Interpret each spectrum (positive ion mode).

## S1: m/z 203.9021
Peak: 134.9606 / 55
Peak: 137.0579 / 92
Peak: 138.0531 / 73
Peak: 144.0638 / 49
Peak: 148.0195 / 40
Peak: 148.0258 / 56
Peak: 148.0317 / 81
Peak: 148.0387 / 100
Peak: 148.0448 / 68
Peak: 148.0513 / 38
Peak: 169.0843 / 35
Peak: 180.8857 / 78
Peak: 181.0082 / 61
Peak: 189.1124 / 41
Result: Unknown. Elutes at 0.4 min.

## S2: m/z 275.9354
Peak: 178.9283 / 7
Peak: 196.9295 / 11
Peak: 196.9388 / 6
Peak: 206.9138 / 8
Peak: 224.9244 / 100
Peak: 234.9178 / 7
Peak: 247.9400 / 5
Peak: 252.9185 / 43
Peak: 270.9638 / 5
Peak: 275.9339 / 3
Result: Likely inorganic or metal-containing ion. Elutes at 0.5 min.

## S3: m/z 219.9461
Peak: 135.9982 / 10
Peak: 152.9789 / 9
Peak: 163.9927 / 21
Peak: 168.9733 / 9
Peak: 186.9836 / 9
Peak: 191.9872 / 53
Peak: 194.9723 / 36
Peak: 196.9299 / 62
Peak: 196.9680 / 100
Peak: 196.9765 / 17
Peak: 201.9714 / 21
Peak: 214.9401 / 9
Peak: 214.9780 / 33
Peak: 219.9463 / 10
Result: Likely inorganic or metal-containing ion. Elutes at 0.5 min.

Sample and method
Listed for the study as a whole: Synechococcus, environmental samples
Acquired on: Orbitrap Fusion
Preparation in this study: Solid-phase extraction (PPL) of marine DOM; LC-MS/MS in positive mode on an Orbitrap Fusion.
Sample: method: positive mode MS2, Orbitrap Fusion; material: algal extract diluted in marine DOM
Study: DOM Interlab-LCMS 2021 - lab20
